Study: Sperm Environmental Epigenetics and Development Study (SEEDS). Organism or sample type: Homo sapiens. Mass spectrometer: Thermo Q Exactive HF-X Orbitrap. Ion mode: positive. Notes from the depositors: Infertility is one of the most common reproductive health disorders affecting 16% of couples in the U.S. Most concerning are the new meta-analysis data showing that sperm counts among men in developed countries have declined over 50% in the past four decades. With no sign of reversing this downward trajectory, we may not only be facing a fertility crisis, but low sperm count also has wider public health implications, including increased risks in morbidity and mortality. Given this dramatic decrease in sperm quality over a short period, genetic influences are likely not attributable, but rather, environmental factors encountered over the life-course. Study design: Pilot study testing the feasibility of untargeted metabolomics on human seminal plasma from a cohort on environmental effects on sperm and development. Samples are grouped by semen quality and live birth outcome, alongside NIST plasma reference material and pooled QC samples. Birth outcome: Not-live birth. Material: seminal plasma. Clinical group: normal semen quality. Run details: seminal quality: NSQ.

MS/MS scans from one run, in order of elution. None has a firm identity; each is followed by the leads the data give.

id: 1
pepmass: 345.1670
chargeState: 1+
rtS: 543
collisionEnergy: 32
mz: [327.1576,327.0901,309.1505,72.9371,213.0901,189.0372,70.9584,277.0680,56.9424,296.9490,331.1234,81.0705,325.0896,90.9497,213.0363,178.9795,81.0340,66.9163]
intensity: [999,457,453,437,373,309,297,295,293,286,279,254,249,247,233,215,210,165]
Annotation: Losses from the precursor: H2O to 327.1576. Low-mass fragments fit 81.0705 C6H9+, 81.0340 C5H5O+.

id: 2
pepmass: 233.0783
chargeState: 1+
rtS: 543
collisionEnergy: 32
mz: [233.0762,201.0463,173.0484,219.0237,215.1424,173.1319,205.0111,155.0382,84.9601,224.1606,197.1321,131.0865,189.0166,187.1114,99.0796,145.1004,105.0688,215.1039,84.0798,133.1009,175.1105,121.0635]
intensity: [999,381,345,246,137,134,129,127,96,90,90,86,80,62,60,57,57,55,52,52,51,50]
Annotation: Low-mass fragments fit 133.1009 C10H13+. The spectrum may be mixed.

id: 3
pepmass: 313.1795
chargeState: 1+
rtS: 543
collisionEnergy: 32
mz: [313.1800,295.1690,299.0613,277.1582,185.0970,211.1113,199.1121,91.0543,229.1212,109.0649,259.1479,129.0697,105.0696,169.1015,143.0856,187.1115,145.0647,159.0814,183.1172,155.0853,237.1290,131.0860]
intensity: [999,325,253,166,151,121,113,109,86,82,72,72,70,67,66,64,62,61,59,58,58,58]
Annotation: Losses from the precursor: H2O to 295.1690, 2 H2O to 277.1582, 3 H2O to 259.1479. Low-mass fragments fit 169.1015 C13H13+, 155.0853 C12H11+, 143.0856 C11H11+, 131.0860 C10H11+, 129.0697 C10H9+, 109.0649 C7H9O+, 105.0696 C8H9+, 91.0543 C7H7+.

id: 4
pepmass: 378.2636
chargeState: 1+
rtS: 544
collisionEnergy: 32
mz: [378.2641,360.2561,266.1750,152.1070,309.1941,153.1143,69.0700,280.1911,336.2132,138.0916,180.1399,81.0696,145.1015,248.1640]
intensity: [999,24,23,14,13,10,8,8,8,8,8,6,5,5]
ion: ["precursor",null,"C15H24NO3+","C9H14NO+","C17H27NO4+•",null,"C5H9+","C16H26NO3+ (loss of C6H10O)",null,"C8H12NO+",null,"C6H9+","C11H13+","C15H22NO2+"]
Annotation: The ion is C22H36NO4+. Confidence 0.99.

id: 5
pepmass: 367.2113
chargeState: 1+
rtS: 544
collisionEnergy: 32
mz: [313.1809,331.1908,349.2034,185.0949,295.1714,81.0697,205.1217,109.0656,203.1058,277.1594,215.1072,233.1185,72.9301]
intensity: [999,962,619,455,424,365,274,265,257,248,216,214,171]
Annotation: Losses from the precursor: 2 H2O to 331.1908, 3 H2O to 313.1809. Low-mass fragments fit 81.0697 C6H9+.

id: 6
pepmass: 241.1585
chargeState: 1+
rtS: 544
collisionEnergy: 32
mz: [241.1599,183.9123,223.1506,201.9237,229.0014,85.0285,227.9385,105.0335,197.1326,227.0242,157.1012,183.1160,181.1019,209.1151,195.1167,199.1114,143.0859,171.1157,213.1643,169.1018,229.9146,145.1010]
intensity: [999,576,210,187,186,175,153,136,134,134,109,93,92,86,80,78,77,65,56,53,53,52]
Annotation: The ion is C17H21O+. This scan alone may not settle the call.

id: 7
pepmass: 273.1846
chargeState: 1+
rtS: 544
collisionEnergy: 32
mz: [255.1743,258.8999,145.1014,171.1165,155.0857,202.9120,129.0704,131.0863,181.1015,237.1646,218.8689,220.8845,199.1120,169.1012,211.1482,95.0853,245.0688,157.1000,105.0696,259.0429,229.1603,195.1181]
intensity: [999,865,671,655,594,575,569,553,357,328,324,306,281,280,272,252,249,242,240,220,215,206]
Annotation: Losses from the precursor: H2O to 255.1743, 2 H2O to 237.1646. Low-mass fragments fit 171.1165 C13H15+, 169.1012 C13H13+, 155.0857 C12H11+, 145.1014 C11H13+, 129.0704 C10H9+, 105.0696 C8H9+, 95.0853 C7H11+.

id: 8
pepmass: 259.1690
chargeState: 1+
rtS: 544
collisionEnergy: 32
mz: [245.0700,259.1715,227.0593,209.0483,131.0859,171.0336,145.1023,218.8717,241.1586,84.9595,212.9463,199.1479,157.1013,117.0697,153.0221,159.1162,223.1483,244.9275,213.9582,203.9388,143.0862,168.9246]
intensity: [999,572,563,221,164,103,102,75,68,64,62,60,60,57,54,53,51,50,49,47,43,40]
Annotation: Low-mass fragments fit 157.1013 C12H13+, 131.0859 C10H11+, 117.0697 C9H9+. The spectrum may be mixed.

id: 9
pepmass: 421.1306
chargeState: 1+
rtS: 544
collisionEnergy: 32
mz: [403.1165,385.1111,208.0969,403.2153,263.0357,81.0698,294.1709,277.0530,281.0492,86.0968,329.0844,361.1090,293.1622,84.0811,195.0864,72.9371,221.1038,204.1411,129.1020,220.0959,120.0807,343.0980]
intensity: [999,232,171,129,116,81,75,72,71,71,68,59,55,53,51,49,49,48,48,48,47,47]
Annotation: Low-mass fragments fit 86.0968 C5H12N+, 84.0811 C5H10N+, 81.0698 C6H9+. The spectrum may be mixed.

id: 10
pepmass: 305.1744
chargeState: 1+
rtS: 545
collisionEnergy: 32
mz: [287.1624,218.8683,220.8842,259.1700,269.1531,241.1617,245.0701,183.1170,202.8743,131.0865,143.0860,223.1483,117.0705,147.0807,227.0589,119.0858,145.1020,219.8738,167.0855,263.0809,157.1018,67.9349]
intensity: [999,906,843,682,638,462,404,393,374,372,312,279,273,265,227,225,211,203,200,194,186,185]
ion: [null,null,null,"C17H23O2+ (loss of CH2O2)","C18H21O2+ (loss of 2 H2O)",null,null,"C14H15+",null,"C10H11+","C11H11+","C17H19+ (loss of CH6O4)","C9H9+","C10H11O+",null,"C9H11+","C11H13+",null,"C13H11+",null,"C12H13+",null]
Annotation: The ion is C18H25O4+. Confidence 1.00.

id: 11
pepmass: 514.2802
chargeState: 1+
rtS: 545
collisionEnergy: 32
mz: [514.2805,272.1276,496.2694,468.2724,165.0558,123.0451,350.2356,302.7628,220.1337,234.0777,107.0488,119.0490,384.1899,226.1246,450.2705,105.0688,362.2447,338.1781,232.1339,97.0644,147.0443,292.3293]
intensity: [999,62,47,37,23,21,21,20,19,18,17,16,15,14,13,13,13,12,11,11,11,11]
ion: ["precursor","C16H18NO3+","C29H38NO6+ (loss of H2O)",null,null,"C7H7O2+",null,null,"C13H18NO2+",null,"C7H7O+","C8H7O+",null,null,null,null,"C22H34O4+•",null,"C14H18NO2+","C6H9O+","C9H7O2+",null]
Annotation: Best ion formula, uncertain: C29H40NO7+. This scan alone may not settle the call. Confidence 0.87.

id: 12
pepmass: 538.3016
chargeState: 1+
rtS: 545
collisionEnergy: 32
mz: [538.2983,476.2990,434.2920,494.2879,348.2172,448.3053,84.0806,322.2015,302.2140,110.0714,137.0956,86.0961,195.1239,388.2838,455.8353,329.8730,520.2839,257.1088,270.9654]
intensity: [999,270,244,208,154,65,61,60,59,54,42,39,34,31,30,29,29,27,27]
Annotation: Low-mass fragments fit 110.0714 C5H8N3+, 86.0961 C5H12N+, 84.0806 C5H10N+.

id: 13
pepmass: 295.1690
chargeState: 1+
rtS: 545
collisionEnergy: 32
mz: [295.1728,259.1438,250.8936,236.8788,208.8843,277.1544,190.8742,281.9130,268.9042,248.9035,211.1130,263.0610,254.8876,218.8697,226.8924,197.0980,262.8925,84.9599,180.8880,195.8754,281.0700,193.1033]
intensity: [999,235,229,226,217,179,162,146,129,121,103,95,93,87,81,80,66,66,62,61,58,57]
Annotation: Unassigned. The spectrum may be mixed.

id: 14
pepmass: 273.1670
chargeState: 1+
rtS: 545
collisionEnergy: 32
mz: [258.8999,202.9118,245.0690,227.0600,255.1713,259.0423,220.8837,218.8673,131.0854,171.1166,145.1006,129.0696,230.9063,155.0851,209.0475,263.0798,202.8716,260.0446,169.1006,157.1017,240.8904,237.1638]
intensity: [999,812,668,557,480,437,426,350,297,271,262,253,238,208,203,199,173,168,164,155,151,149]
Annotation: Low-mass fragments fit 171.1166 C13H15+, 157.1017 C12H13+, 155.0851 C12H11+, 131.0854 C10H11+, 129.0696 C10H9+. The spectrum may be mixed.

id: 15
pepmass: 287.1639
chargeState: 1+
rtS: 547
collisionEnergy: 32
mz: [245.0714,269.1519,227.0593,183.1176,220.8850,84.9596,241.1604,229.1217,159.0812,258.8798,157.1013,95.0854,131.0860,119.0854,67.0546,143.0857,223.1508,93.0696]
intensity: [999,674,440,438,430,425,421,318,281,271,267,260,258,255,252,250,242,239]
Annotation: The ion is C18H23O3+.

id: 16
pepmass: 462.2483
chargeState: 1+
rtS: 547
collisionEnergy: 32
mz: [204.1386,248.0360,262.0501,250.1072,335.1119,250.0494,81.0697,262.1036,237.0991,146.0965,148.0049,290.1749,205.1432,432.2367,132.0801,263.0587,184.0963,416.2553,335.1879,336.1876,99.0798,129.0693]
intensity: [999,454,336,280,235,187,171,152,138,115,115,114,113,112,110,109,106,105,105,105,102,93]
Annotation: Low-mass fragments fit 146.0965 C10H12N+, 81.0697 C6H9+.

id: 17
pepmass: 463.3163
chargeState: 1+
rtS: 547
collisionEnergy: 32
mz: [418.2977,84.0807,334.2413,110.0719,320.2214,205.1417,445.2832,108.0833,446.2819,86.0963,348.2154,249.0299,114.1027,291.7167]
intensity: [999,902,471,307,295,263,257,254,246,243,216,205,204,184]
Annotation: Low-mass fragments fit 114.1027 C5H12N3+, 86.0963 C5H12N+, 84.0807 C5H10N+.

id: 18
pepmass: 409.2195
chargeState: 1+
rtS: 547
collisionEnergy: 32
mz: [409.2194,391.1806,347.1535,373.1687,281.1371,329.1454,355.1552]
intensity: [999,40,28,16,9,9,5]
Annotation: Best ion formula, uncertain: C20H34NaO7+. This ion alone may not settle the call.

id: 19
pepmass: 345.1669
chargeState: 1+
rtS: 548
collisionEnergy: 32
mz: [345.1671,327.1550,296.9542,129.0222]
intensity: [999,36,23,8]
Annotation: The ion is C18H26NaO5+. This scan alone may not settle the call.

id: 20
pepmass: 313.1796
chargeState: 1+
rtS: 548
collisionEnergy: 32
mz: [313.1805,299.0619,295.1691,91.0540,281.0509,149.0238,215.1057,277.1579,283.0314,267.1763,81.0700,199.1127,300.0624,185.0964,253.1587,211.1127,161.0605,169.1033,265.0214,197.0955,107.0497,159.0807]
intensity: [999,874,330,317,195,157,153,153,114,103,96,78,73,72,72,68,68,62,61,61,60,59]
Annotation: Losses from the precursor: H2O to 295.1691, 2 H2O to 277.1579. Low-mass fragments fit 107.0497 C7H7O+, 91.0540 C7H7+, 81.0700 C6H9+.

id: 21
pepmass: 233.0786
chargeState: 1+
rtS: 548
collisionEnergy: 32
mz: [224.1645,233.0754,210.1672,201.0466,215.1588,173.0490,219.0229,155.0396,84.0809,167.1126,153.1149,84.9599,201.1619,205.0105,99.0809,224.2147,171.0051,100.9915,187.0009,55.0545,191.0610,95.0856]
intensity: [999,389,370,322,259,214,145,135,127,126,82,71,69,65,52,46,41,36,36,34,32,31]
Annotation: Low-mass fragments fit 99.0809 C6H11O+, 84.0809 C5H10N+. The spectrum may be mixed.

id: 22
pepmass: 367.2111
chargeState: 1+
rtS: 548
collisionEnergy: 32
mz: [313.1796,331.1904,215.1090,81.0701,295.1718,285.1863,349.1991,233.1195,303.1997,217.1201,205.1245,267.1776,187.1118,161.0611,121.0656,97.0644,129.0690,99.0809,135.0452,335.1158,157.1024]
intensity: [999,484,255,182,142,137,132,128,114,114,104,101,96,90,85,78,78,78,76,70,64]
ion: ["C20H25O3+ (loss of 3 H2O)","C20H27O4+ (loss of 2 H2O)",null,"C6H9+",null,null,null,null,null,null,null,null,"C13H15O+",null,"C8H9O+","C6H9O+","C10H9+","C6H11O+",null,null,null]
Annotation: The ion is C20H31O6+. This scan alone may not settle the call. Confidence 0.95.
